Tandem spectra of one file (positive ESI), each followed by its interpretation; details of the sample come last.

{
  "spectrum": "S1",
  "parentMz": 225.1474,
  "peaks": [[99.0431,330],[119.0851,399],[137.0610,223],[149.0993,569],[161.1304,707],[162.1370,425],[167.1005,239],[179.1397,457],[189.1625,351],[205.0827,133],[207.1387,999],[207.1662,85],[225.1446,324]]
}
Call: Mass differences fit CH2O2 + H2O to 161.1304. Small ions: 119.0851 C9H11+. No confident formula. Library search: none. Retention 2.5 min.

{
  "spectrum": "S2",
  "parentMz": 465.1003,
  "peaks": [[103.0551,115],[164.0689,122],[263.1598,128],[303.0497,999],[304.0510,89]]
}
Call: Tentative composition C21H21O12+. Class: Flavonoids. Confidence 0.59. Retention 2.6 min.
Ranked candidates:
- Delphinidin 3-galactoside, [O-]c1c(O)cc(-c2[o+]c3cc(O)cc(O)c3cc2OC2OC(CO)C(O)C(O)C2O)cc1O as [M+H]+ (30%)
- Delphinidin 3-galactoside, OCC1OC(Oc2cc3c(O)cc(O)cc3[o+]c2-c2cc(O)c(O)c(O)c2)C(O)C(O)C1O as [M]+ (5%)
- other (65%)
Assigned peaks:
- 103.0551 = C8H7+
- 303.0497 = C15H11O7+ (loss of C6H10O5)

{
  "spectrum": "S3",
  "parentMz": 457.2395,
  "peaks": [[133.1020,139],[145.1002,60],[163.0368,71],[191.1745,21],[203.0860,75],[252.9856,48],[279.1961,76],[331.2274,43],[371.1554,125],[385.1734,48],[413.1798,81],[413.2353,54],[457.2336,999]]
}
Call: Small ions: 145.1002 C11H13+, 133.1020 C10H13+. No confident formula. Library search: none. Retention 2.9 min.

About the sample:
Species: Rosmarinus officinalis
Mass spectrometer: Maxis II qTOF
Study design: 3D molecular cartography of a rosemary plant, mapping metabolite distribution across plant zones and organs (leaf, stem, flower). Samples were taken from numbered zones of one plant, with solvent blanks included.
Method: Maxis II qTOF
Setting: plant zone 6
Material: leaf
Study: Rosmarinus officinalis - Rosemary plant - 3D molecular cartography
Accession: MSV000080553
